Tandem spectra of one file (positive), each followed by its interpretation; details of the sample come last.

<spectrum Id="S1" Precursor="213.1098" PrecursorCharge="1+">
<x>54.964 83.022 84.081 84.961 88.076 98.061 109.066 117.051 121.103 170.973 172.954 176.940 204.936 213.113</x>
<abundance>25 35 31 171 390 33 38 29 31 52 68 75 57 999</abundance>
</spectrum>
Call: By mass alone: 88.076 C4H10NO+. tR 1.6 min.

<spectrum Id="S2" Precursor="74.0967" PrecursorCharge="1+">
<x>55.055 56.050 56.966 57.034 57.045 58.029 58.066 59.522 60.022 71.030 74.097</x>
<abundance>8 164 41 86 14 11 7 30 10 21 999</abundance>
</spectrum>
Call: Ion formula probably C4H12N+. tR 1.6 min.

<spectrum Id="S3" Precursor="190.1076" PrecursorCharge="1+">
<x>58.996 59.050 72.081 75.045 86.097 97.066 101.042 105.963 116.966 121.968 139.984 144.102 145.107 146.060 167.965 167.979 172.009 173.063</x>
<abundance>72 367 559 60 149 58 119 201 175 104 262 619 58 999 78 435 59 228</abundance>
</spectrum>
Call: Ion formula probably C8H16NO4+. Some main peaks are unassigned, so the spectrum may be mixed. tR 1.7 min.

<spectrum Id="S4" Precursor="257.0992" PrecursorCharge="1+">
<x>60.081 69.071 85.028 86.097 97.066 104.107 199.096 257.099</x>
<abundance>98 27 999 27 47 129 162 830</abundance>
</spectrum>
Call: Likely formula C10H18O6 ([M+Na]+, ion C10H18NaO6+). Another ion of the same compound would help confirm this. Estimated probability 0.90. tR 1.9 min.
Assigned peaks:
- 257.099 C10H18NaO6+ precursor
- 199.096 C10H15O4+ (loss of H3NaO2)
- 97.066 C6H9O+
- 85.028 C4H5O2+

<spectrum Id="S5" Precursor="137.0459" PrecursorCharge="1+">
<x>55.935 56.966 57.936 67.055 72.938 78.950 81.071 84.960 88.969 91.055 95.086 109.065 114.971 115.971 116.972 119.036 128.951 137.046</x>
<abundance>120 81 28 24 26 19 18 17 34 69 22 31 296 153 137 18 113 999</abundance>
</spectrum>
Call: Ion formula probably C5H5N4O+. tR 1.7 min.

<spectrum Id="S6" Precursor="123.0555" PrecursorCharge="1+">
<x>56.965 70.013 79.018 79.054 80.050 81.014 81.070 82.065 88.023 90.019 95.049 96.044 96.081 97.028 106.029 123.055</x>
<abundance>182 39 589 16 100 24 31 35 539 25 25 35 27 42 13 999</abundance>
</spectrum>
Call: Likely formula C6H6N2O ([M+H]+, ion C6H7N2O+). tR 1.9 min.

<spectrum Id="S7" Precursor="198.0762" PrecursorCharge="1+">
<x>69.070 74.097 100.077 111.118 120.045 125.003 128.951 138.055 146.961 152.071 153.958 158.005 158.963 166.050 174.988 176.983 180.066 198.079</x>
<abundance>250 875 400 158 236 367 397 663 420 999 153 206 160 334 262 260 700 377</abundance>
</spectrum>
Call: Ion formula probably C9H12NO4+. May be an in-source fragment. tR 1.7 min.

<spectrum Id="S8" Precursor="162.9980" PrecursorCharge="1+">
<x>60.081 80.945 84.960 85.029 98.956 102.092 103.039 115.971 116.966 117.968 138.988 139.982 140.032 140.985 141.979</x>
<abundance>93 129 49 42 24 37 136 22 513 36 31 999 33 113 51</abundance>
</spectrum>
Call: Reads as inorganic or metal-containing ion. Estimated probability 0.80. tR 1.6 min.

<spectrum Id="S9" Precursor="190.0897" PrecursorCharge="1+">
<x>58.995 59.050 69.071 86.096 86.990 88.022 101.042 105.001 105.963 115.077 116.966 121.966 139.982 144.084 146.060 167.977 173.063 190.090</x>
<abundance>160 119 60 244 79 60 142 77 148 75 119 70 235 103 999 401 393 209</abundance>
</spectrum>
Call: Likely formula C8H15NO2S ([M+H]+, ion C8H16NO2S+). Some main peaks are unassigned, so the spectrum may be mixed. tR 1.7 min.

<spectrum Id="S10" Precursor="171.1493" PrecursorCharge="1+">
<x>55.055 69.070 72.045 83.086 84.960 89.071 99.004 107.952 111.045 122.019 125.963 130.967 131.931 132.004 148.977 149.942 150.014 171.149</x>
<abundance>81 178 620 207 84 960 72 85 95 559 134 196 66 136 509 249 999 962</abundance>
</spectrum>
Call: Ion formula C9H19N2O+; adduct and structure open. A better scan would help confirm this. tR 1.9 min.

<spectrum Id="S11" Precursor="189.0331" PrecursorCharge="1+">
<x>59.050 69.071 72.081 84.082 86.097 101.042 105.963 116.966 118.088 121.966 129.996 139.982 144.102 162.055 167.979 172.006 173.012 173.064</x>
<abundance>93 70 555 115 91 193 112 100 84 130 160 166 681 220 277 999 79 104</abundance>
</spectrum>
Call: Ion formula probably C6H9N2O3S+. Another ion of the same compound would help confirm this. Some main peaks are unassigned, so the spectrum may be mixed. tR 1.6 min.

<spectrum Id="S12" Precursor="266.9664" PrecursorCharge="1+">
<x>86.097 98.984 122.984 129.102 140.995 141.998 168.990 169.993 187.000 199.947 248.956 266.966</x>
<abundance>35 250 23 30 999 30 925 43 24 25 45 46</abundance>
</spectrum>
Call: Likely 2,3-Bisphosphoglyceric acid, O=C(O)C(COP(=O)(O)O)OP(=O)(O)O (C3H8O10P2, [M+H]+). Likely class: Organic phosphonic acids and derivatives. Estimated probability 0.76. tR 1.6 min.
Assigned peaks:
- 266.966 C3H9O10P2+ precursor
- 248.956 C3H7O9P2+ (loss of H2O)
- 168.990 C3H6O6P+ (loss of H3PO4)
- 140.995 C2H6O5P+
- 98.984 H4O4P+
Possible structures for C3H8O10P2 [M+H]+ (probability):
- 2,3-Bisphosphoglyceric acid, O=C(O)C(COP(=O)(O)O)OP(=O)(O)O, p=76%
- 1,3-Bisphosphoglyceric acid, O=C(OP(=O)(O)O)C(O)COP(=O)(O)O, p=9%
- (1,2-dihydroxy-3-oxo-3-phosphonooxypropyl)phosphonic acid, O=C(OP(=O)(O)O)C(O)C(O)P(=O)(O)O, p=3%
- something else, p=12%

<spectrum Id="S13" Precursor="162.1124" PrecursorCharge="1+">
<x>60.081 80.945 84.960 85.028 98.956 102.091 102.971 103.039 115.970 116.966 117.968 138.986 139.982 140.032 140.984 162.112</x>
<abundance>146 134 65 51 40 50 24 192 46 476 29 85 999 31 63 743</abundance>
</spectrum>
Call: Ion formula C7H16NO3+; adduct and structure open. Some main peaks are unassigned, so the spectrum may be mixed. tR 1.7 min.

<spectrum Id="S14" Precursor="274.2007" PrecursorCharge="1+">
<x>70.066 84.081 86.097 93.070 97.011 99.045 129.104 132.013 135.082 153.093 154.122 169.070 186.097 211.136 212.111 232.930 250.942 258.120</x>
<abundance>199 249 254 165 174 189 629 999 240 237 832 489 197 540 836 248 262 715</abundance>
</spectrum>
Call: By mass alone: 99.045 C5H7O2+, 86.097 C5H12N+, 84.081 C5H10N+, 70.066 C4H8N+. Often a marker: 86.097 (leucine or isoleucine immonium), 84.081 (lysine or pipecolate immonium), 70.066 (proline immonium); isomers are possible. tR 1.9 min.

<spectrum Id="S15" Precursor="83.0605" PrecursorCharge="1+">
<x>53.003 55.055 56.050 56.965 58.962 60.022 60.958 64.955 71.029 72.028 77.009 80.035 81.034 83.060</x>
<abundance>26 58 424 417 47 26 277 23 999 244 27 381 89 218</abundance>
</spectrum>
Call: Ion formula probably C4H7N2+. The call may need more than this one scan. Some main peaks are unassigned, so the spectrum may be mixed. tR 1.8 min.

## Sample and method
Sample origin: Mus musculus
Acquired on: Q-Exactive
Preparation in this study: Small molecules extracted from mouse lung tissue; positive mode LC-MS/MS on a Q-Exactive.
This injection: time: 4 weeks; method: positive mode LC-MS/MS, Q-Exactive; treatment: intermittent hypoxia/hypercapnia (IHH); latitude and longitude as deposited: 32.84 N, 117.26 W; material: lung tissue; medium: high-fat diet; genotype: LDLR knockout; setting: In chamber
Dataset: Mouse Lung Tissue Extract
Repository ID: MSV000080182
